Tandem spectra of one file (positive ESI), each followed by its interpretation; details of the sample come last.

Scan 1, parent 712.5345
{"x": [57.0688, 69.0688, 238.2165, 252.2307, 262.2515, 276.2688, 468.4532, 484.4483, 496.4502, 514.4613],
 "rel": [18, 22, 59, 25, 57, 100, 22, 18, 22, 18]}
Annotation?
Likely the lipid HexCer 34:3;O3 (C40H73NO9, [M+H]+). Confidence 0.87. RT 571 s.
Peak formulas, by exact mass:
514.4613: C34H60NO2+
276.2688: C19H34N+
238.2165: C15H28NO+
69.0688: C5H9+

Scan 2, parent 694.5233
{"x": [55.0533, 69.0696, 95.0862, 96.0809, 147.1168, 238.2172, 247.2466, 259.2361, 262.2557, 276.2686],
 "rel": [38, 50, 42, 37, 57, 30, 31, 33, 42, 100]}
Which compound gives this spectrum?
Ion formula probably C40H72NO8+. This ion alone may not settle the call. Confidence 0.83. RT 572 s.
Peak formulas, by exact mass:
276.2686: C19H34N+
238.2172: C15H28NO+
147.1168: C11H15+
96.0809: C6H10N+
95.0862: C7H11+
69.0696: C5H9+
55.0533: C4H7+

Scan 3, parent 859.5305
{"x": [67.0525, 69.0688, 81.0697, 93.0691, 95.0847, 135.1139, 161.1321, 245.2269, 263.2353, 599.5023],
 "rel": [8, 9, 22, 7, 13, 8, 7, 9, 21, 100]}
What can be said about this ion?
Tentatively the lipid PI 36:4 (C45H79O13P, [M+H]+). Confidence 0.67. RT 574 s.
Peak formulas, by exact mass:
599.5023: C39H67O4+
245.2269: C18H29+
161.1321: C12H17+
95.0847: C7H11+
93.0691: C7H9+
81.0697: C6H9+

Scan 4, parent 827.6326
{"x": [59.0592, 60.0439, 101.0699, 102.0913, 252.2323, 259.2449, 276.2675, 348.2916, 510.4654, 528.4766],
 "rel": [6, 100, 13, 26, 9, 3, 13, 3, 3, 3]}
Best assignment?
Small ions: 102.0913 C5H12NO+, 60.0439 C2H6NO+. RT 583 s.

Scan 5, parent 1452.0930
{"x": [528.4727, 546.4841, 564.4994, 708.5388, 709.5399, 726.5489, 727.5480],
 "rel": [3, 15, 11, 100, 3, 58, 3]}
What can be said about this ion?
Composition C82H151N2O18+; not identified further. This ion alone may not settle the call. Much of the strong signal is not assigned to this ion. RT 584 s.

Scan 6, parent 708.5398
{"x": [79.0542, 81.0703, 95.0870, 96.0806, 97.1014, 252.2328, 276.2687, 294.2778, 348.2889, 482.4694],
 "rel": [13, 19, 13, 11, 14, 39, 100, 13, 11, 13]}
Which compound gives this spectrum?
C41H74NO8+; most likely C41H73NO8 as [M+H]+. No structure assigned. Confidence 0.72. RT 585 s.
Peak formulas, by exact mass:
348.2889: C22H38NO2+
276.2687: C19H34N+
252.2328: C16H30NO+
97.1014: C7H13+
96.0806: C6H10N+
81.0703: C6H9+
79.0542: C6H7+

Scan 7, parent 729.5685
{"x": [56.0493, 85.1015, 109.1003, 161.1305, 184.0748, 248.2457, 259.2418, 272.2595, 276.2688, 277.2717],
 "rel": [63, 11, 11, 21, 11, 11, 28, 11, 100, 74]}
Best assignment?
Likely the lipid HexCer 35:2;O3 (C41H77NO9, [M+H]+). The selected precursor is its M+1 isotope peak. Confidence 0.83. RT 592 s.

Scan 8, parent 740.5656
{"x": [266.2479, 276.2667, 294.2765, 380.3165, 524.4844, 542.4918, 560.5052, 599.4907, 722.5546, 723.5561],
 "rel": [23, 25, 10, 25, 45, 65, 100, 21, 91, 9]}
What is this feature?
Composition C42H78NO9+; not identified further. Confidence 1.00. RT 597 s.
Peak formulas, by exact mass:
722.5546: C42H76NO8+ (H2O lost)
542.4918: C36H64NO2+
380.3165: C23H42NO3+
266.2479: C17H32NO+

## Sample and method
Species: Penicillium atrosanguineum
MS platform: 6545 Q-TOF LC/MS
Preparation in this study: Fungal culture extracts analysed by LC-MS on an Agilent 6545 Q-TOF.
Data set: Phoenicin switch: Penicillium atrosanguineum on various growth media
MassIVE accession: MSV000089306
